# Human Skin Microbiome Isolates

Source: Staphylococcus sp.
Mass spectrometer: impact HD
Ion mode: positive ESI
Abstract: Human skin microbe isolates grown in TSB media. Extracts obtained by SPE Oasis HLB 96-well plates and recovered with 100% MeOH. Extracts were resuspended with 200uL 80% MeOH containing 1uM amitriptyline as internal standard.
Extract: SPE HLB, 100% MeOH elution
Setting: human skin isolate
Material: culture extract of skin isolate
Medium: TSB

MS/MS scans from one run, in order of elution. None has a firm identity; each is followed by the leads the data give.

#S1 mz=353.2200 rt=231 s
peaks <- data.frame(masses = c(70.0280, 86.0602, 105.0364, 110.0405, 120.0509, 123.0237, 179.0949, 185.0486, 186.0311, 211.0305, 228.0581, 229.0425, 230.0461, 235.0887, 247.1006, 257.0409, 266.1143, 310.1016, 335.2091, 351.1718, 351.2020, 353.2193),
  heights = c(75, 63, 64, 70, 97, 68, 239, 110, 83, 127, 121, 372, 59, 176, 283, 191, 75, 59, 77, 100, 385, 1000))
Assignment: Precursor loses H2O to 335.2091. Small ions: 86.0602 C4H8NO+. No formula scored well. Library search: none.

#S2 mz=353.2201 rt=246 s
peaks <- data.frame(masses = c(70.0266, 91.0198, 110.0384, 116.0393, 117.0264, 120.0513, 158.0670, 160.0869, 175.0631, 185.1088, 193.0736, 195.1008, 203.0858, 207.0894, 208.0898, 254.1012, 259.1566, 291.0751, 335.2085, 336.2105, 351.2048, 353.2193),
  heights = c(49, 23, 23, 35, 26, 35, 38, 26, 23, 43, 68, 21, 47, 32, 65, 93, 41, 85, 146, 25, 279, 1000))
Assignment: Precursor loses H2O to 335.2085. Small ions: 160.0869 C9H10N3+. No formula scored well. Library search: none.

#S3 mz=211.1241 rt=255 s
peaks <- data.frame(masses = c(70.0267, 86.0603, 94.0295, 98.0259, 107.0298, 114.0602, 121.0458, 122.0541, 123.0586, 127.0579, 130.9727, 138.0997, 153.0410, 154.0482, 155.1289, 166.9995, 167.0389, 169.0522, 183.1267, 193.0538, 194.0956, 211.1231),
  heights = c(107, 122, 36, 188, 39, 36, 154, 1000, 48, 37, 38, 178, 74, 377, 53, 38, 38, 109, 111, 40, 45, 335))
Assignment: No formula scored well. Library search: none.

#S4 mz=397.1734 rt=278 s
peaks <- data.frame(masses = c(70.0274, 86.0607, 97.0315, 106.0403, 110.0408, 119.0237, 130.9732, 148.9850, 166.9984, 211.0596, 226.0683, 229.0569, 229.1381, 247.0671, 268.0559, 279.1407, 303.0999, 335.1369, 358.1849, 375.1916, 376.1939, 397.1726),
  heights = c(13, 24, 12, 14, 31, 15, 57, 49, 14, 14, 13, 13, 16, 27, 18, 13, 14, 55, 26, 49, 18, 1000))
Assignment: Ion formula probably C20H26N2NaO5+. A better scan would help confirm this.

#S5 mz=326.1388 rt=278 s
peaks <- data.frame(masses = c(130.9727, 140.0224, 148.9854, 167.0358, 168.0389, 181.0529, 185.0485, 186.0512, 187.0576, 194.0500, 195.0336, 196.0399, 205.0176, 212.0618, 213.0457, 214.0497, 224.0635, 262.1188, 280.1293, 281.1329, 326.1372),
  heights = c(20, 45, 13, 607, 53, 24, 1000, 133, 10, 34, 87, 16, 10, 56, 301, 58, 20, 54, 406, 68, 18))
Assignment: C19H20NO4+; most likely C19H19NO4 as [M+H]+. No structure assigned.

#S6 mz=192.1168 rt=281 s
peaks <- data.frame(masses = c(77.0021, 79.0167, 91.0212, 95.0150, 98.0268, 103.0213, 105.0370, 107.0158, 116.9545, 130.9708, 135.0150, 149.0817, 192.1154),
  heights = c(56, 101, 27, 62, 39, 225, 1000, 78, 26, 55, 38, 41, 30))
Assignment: Candidate ion formulas, none certain: C7H18N3OS+ (66% of fragment height). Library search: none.

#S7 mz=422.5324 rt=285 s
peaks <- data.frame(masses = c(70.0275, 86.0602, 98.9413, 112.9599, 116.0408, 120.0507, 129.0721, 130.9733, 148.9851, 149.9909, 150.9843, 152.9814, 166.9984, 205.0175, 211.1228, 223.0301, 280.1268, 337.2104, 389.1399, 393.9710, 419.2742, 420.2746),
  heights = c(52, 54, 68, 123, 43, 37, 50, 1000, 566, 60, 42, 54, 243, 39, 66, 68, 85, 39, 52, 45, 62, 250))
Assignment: Reads as inorganic or metal-containing ion. Estimated probability 0.80.

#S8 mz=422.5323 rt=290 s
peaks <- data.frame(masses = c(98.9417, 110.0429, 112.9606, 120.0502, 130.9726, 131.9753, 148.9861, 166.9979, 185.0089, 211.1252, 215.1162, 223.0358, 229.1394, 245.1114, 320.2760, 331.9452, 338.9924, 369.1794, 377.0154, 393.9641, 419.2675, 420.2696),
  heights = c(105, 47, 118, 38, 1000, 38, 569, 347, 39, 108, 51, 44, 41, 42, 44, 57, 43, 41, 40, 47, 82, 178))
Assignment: Reads as inorganic or metal-containing ion. Estimated probability 0.80.

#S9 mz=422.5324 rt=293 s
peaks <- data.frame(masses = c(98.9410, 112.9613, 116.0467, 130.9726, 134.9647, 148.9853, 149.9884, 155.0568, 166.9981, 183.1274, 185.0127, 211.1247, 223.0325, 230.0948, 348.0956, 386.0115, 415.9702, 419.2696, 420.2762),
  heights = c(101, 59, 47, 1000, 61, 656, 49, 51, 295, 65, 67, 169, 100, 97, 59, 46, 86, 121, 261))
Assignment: Reads as inorganic or metal-containing ion. Estimated probability 0.80.

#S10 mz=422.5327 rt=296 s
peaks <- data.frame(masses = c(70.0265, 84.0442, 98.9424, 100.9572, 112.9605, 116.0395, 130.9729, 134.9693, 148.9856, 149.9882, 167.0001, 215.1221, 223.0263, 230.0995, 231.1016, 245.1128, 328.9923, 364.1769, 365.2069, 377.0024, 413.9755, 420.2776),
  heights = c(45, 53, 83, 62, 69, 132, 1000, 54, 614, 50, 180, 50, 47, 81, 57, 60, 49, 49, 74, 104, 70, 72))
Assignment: Reads as inorganic or metal-containing ion. Estimated probability 0.80.

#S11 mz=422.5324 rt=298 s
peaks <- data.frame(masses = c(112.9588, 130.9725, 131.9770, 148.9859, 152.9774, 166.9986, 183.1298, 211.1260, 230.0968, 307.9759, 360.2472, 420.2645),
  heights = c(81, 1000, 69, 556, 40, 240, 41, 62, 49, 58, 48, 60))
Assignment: Reads as inorganic or metal-containing ion. Estimated probability 0.80.

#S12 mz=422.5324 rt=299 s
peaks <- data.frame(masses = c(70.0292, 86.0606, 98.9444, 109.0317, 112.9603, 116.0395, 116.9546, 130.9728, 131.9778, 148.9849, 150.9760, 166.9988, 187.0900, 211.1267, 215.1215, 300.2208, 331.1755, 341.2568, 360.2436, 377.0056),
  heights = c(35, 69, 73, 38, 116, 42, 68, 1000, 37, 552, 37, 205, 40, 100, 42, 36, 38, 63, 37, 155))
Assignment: Reads as inorganic or metal-containing ion. Estimated probability 0.80.

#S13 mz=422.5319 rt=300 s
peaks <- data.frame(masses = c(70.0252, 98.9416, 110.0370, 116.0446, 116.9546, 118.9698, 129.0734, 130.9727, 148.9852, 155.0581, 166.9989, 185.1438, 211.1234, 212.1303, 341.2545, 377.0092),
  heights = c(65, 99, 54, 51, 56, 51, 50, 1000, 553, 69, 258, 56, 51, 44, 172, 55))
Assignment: Reads as inorganic or metal-containing ion. Estimated probability 0.80.

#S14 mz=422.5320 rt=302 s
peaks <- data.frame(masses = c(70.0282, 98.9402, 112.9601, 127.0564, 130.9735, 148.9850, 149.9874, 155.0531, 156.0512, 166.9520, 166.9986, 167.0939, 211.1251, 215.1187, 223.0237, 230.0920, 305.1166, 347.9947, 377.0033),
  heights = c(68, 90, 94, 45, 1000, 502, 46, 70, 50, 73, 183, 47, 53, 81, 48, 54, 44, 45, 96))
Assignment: Reads as inorganic or metal-containing ion. Estimated probability 0.80.

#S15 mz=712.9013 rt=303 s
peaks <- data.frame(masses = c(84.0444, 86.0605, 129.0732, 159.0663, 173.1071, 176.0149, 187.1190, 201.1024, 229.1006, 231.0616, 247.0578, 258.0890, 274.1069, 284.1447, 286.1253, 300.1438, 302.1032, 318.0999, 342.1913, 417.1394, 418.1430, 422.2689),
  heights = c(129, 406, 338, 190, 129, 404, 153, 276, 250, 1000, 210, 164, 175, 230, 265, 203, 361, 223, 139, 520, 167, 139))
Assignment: Small ions: 173.1071 C11H13N2+, 159.0663 C8H7N4+, 86.0605 C4H8NO+, 84.0444 C4H6NO+. No formula scored well. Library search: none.
